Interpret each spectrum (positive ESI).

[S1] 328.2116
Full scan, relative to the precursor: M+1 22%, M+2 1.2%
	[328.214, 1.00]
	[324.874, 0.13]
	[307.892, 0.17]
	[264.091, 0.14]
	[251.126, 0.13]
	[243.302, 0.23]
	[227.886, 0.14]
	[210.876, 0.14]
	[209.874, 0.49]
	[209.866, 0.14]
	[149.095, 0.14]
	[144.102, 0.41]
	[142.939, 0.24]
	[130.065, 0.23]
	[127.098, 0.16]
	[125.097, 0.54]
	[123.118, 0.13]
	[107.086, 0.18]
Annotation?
Best ion formula, uncertain: C17H30NO5+. This spectrum alone may not be enough to confirm it. Observed at 4.8 min. CE 15.

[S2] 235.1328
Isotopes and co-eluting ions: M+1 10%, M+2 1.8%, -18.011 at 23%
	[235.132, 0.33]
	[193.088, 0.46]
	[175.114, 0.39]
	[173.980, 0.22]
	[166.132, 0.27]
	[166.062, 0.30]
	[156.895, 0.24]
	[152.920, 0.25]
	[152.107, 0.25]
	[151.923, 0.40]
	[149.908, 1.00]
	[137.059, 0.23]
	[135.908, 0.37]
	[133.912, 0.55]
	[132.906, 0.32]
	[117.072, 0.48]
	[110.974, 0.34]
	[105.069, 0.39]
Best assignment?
Best ion formula, uncertain: C14H19O3+. This ion alone may not settle the call. Some main peaks are unassigned, so the spectrum may be mixed. Observed at 4.7 min. CE 15.

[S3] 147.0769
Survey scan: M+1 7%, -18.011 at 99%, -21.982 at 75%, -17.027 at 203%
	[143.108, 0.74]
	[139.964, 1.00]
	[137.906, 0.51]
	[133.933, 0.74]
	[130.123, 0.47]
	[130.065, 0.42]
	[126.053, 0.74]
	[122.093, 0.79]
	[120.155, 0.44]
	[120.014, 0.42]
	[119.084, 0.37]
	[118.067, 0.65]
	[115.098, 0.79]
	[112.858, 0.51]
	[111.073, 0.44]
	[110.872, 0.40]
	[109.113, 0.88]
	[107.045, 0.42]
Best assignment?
Best ion formula, uncertain: C5H11N2O3+. May be an in-source fragment. Some main peaks are unassigned, so the spectrum may be mixed. Observed at 4.4 min. CE 15.

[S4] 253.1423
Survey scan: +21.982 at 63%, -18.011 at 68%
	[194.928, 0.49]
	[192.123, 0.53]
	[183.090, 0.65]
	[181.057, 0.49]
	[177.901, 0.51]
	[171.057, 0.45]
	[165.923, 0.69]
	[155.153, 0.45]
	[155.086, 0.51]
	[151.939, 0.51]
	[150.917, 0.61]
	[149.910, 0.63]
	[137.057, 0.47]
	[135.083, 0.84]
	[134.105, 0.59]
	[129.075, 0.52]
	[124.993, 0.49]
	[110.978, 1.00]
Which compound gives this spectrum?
Best ion formula, uncertain: C14H21O4+. This scan alone may not settle the call. Some main peaks are unassigned, so the spectrum may be mixed. Observed at 4.6 min. CE 15.

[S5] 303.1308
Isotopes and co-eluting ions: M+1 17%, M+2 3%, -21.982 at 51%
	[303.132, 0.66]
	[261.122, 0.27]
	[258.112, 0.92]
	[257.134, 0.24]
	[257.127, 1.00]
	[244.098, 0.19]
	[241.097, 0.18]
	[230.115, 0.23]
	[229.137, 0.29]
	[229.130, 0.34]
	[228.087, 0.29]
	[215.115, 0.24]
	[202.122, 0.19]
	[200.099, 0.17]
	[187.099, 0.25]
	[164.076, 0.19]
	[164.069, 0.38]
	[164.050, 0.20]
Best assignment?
Best ion formula, uncertain: C14H20N2NaO4+. This ion alone may not settle the call. Observed at 4.7 min. CE 15.

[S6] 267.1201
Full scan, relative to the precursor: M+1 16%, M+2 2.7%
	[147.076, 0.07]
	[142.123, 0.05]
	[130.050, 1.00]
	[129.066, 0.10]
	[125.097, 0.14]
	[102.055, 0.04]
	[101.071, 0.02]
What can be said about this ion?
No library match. Formula: undetermined. Low-mass fragments fit 130.050 C5H8NO3+. Observed at 4.5 min. CE 15.

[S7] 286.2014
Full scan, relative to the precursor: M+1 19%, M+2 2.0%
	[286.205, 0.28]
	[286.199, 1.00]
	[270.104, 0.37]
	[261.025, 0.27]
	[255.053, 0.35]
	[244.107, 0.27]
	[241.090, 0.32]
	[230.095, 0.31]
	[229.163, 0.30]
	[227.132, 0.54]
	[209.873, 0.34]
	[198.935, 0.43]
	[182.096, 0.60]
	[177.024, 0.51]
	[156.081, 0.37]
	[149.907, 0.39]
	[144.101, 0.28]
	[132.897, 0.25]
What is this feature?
Composition C15H28NO4+; not identified further. This scan alone may not settle the call. Some main peaks are unassigned, so the spectrum may be mixed. Observed at 4.8 min. CE 15.

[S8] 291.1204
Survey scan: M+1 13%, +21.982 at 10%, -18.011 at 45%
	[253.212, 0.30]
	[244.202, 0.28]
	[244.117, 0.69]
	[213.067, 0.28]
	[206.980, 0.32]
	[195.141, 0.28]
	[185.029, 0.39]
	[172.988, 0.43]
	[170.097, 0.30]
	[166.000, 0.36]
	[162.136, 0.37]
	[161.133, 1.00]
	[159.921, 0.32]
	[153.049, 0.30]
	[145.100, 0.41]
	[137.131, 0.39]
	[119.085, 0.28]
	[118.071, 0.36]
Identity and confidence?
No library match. Formula: undetermined. Low-mass fragments fit 170.097 C12H12N+, 161.133 C12H17+. Observed at 4.8 min. CE 15.

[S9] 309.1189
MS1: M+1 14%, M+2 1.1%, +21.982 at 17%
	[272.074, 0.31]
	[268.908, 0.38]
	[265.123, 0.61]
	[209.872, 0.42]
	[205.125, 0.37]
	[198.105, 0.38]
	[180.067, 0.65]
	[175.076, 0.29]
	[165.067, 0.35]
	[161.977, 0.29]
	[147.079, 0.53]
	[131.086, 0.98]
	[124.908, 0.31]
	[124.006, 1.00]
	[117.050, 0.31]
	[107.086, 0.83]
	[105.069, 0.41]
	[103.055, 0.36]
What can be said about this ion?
Composition C13H22KN2O4+; not identified further. This ion alone may not settle the call. Some main peaks are unassigned, so the spectrum may be mixed. Observed at 4.5 min. CE 15.

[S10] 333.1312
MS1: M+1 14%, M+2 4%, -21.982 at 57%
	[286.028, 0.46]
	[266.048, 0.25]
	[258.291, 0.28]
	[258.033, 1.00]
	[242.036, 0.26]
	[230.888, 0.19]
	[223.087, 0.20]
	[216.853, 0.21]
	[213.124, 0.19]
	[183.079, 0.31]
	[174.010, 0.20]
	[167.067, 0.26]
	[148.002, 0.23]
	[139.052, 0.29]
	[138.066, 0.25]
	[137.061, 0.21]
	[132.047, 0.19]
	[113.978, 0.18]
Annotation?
Best ion formula, uncertain: C16H22NaO6+. This ion alone may not settle the call. Some main peaks are unassigned, so the spectrum may be mixed. Observed at 4.8 min. CE 15.

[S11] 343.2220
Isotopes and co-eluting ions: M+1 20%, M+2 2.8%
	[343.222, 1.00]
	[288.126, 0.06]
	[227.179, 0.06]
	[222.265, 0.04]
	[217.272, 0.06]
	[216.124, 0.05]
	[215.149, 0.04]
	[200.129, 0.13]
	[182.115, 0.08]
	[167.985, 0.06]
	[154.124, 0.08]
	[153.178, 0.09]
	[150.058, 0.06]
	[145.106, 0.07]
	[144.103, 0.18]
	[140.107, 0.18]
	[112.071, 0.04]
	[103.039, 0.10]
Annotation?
Peaks explained: 216.124 C10H18NO4+, 200.129 C10H18NO3+, 154.124 C9H16NO+, 144.103 C7H14NO2+, 140.107 C8H14NO+, 103.039 C4H7O3+. Best ion formula, uncertain: C17H31N2O5+. Observed at 4.7 min. CE 15.

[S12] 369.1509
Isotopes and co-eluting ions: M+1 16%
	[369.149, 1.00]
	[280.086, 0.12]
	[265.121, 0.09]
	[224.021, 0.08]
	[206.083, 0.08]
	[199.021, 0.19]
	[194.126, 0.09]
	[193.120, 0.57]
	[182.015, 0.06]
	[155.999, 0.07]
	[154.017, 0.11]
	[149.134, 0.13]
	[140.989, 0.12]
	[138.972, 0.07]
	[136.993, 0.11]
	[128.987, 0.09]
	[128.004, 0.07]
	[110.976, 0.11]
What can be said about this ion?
Best ion formula, uncertain: C16H26NaO8+. This scan alone may not settle the call. Observed at 4.5 min. CE 15.

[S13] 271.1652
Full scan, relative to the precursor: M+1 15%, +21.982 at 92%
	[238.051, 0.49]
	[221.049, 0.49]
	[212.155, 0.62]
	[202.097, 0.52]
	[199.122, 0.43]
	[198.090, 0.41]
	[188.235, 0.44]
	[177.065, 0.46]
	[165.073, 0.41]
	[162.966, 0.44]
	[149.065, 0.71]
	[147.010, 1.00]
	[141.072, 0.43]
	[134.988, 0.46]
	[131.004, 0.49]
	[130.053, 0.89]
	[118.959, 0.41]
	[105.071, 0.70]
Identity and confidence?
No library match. Formula: undetermined. Observed at 4.9 min. CE 15.

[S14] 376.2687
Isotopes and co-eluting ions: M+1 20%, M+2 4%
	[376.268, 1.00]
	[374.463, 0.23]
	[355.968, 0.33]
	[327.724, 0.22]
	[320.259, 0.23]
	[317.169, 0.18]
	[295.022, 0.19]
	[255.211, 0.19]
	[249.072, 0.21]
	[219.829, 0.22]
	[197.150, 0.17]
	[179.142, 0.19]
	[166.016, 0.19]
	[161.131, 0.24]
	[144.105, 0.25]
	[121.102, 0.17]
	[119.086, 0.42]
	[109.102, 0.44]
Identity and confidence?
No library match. Formula: undetermined. Low-mass fragments fit 121.102 C9H13+, 119.086 C9H11+, 109.102 C8H13+. Observed at 4.7 min. CE 15.

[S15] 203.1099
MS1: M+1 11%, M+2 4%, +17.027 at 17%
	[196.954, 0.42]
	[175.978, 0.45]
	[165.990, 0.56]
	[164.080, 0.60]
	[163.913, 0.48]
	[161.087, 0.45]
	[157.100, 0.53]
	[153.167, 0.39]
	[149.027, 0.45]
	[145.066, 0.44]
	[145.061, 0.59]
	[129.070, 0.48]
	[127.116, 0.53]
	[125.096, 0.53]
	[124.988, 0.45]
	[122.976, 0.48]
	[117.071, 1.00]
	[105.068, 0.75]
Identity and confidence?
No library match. Formula: undetermined. Observed at 4.6 min. CE 15.

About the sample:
Instrument: Waters SYNAPT G2-S
